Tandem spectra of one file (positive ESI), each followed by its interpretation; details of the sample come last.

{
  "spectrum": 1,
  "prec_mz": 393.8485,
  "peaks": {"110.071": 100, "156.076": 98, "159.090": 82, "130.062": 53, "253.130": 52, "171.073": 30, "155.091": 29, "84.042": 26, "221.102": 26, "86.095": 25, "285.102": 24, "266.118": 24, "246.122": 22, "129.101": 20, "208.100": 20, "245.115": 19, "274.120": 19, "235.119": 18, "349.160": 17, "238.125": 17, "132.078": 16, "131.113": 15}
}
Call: By mass alone: 86.095 C5H12N+. Often a marker: 86.095 (leucine or isoleucine immonium); isomers are possible. tR 2.9 min.

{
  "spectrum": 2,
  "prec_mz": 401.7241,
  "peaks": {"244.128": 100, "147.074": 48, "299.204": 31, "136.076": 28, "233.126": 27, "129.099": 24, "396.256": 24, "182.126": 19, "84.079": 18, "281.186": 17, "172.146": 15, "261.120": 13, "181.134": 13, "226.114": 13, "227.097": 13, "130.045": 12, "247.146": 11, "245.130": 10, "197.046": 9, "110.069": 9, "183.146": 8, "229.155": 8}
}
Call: By mass alone: 84.079 C5H10N+. Often a marker: 84.079 (lysine or pipecolate immonium); isomers are possible. tR 2.9 min.

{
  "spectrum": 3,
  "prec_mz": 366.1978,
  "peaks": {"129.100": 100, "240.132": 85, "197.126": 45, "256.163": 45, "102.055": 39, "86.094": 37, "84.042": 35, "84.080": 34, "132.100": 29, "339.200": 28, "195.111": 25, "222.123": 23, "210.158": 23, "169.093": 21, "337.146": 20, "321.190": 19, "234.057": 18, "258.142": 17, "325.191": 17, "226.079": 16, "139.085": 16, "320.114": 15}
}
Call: By mass alone: 102.055 C4H8NO2+, 86.094 C5H12N+, 84.080 C5H10N+. Often a marker: 84.080 (lysine or pipecolate immonium); isomers are possible. tR 2.9 min.

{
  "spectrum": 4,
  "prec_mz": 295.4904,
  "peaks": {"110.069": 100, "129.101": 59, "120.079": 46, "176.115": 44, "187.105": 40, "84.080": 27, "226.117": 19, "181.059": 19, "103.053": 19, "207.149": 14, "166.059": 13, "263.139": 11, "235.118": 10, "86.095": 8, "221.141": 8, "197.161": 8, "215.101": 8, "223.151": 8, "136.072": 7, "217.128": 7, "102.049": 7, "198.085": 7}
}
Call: By mass alone: 86.095 C5H12N+, 84.080 C5H10N+. Often a marker: 84.080 (lysine or pipecolate immonium); isomers are possible. tR 3.1 min.

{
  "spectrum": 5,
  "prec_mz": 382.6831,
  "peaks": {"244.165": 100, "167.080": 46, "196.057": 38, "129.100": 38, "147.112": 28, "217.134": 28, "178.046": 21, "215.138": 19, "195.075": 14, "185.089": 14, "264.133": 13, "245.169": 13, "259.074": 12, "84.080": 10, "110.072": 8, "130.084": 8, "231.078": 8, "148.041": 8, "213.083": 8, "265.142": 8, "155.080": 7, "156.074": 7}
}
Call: By mass alone: 84.080 C5H10N+. tR 2.9 min.

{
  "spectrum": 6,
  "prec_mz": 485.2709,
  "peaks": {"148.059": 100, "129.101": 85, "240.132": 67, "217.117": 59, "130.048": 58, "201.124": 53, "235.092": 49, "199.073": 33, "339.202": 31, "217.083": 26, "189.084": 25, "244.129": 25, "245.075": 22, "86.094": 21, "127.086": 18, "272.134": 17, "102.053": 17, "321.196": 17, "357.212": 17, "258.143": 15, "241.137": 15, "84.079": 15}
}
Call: By mass alone: 102.053 C4H8NO2+, 86.094 C5H12N+, 84.079 C5H10N+. Often a marker: 86.094 (leucine or isoleucine immonium), 84.079 (lysine or pipecolate immonium); isomers are possible. tR 3.1 min.

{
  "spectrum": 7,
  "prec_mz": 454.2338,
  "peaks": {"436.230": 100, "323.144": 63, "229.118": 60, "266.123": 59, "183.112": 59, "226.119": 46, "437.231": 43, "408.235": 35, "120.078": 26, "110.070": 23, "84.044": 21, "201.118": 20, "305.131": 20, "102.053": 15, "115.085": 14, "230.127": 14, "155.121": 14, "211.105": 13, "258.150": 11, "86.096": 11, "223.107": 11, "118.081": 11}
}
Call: By mass alone: 115.085 C5H11N2O+, 102.053 C4H8NO2+, 86.096 C5H12N+. tR 3.1 min.

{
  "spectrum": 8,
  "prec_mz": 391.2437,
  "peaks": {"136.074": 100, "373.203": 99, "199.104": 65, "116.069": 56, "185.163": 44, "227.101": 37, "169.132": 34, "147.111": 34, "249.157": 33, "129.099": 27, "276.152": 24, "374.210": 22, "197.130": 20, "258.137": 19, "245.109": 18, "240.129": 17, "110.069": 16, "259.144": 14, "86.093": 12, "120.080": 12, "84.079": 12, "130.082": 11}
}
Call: By mass alone: 120.080 C8H10N+, 116.069 C5H10NO2+, 84.079 C5H10N+. tR 3.1 min.

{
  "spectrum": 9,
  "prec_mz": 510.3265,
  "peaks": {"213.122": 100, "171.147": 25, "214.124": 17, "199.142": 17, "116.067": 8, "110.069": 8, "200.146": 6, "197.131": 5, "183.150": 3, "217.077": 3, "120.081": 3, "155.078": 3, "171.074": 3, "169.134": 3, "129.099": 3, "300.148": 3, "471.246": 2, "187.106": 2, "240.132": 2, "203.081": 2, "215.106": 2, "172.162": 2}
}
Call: Likely CC(C)C(N)C(=O)NC(C(=O)NC(C(=O)N1CCCC1C(=O)N1CCCC1C(=O)O)C(C)C)C(C)C or a close isomer (C25H43N5O6, [M+H]+). (p = 0.74). tR 3.1 min.
Candidates for C25H43N5O6 [M+H]+, with the chance of each: CC(C)C(N)C(=O)NC(C(=O)NC(C(=O)N1CCCC1C(=O)N1CCCC1C(=O)O)C(C)C)C(C)C (0.74); something else (0.26)
Peaks: 110.069 C5H8N3+; 171.147 C9H19N2O+; 197.131 C15H17+; 199.142 C10H19N2O2+; 213.122 C10H17N2O3+

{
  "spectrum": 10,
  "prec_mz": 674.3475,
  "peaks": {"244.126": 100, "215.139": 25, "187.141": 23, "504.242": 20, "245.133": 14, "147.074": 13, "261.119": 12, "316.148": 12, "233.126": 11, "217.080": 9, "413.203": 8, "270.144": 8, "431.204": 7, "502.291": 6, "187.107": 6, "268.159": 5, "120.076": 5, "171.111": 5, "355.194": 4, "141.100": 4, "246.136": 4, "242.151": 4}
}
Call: Ion C32H48N7O9+, likely [M+H]+ of C32H47N7O9; structure open. (p = 0.76). tR 3.0 min.
Candidates for C32H47N7O9 [M+H]+, with the chance of each: CC(N)C(=O)NC(C(=O)N1CCCC1C(=O)NC(Cc1ccc(O)cc1)C(=O)N1CCCC1C(=O)NC(CCC(N)=O)C(=O)O)C(C)C (0.14); something else (0.86)
Peaks: 120.076 C3H10N3O2+; 141.100 C7H13N2O+; 147.074 C5H11N2O3+; 171.111 C8H15N2O2+; 187.107 C8H15N2O3+; 187.141 C9H19N2O2+; 233.126 C13H17N2O2+; 242.151 C16H20NO+; 268.159 C8H22N5O5+

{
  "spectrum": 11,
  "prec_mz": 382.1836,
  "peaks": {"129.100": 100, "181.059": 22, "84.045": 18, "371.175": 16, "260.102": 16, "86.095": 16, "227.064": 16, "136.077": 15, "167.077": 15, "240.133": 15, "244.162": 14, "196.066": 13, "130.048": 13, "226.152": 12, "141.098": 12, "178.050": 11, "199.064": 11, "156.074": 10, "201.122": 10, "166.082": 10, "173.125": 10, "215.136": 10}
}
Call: By mass alone: 86.095 C5H12N+, 84.045 C4H6NO+. Often a marker: 86.095 (leucine or isoleucine immonium), 84.045 (glutamate or glutamine fragment); isomers are possible. tR 2.8 min.

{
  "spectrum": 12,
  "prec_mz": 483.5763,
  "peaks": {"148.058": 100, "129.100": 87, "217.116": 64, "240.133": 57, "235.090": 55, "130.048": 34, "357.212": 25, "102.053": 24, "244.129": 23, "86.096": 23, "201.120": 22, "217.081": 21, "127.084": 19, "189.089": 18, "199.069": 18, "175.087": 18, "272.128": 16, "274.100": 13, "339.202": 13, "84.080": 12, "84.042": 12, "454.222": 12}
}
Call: By mass alone: 102.053 C4H8NO2+, 86.096 C5H12N+, 84.080 C5H10N+. Often a marker: 86.096 (leucine or isoleucine immonium); isomers are possible. tR 3.1 min.

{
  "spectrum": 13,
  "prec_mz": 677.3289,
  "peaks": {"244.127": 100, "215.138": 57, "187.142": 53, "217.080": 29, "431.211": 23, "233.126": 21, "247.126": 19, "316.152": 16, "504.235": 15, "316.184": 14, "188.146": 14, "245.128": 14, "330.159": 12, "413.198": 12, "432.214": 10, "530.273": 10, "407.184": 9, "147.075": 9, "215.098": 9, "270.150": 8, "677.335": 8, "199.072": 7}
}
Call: Ion C28H49N6O13+, likely [M+H]+ of C28H48N6O13; structure open. Likely class: Carboxylic acids and derivatives. (p = 0.89). tR 3.0 min.
Peaks: 147.075 C5H11N2O3+; 187.142 C9H19N2O2+; 215.098 C4H15N4O6+; 215.138 C10H19N2O3+; 233.126 C13H17N2O2+; 244.127 C10H18N3O4+; 270.150 C10H24NO7+; 316.184 C14H26N3O5+; 677.335 precursor

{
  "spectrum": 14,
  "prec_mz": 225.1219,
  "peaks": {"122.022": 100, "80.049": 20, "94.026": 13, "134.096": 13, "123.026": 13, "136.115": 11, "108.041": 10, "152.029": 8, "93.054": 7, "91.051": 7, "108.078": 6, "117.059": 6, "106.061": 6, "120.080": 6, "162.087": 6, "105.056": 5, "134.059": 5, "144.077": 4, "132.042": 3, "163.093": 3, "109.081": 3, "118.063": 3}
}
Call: Best ion formula, uncertain: C11H17N2O3+. (p = 0.89). tR 3.1 min.
Peaks: 80.049 C5H6N+ loss of C6H11NO3; 91.051 C2H7N2O2+ loss of C9H10O; 93.054 C3H9O3+ loss of C8H8N2; 94.026 C5H4NO+ loss of C6H13NO2; 108.078 C7H10N+ loss of C4H7NO3; 120.080 C8H10N+ loss of C3H7NO3; 122.022 C6H4NO2+ loss of C5H13NO; 134.059 C8H8NO+ loss of C3H9NO2; 134.096 C9H12N+ loss of C2H5NO3

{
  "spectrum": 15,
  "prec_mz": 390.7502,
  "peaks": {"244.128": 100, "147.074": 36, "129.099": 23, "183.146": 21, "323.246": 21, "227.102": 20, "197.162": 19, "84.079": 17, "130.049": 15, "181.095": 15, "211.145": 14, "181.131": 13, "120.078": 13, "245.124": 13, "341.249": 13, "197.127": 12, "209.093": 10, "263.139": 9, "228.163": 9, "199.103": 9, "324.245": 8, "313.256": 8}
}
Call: By mass alone: 147.074 C5H11N2O3+, 84.079 C5H10N+. Often a marker: 84.079 (lysine or pipecolate immonium); isomers are possible. tR 3.1 min.

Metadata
Species: Mus musculus
MS platform: maXis
Preparation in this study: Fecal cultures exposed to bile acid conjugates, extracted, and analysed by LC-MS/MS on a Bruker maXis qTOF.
Method: LC-MS maXis
Treatment: Ile-conjugated bile acid
Dose: 25 uM
Material: fecal culture
Project: Fecul Cultures with Microbially Conjugated Bile Acids
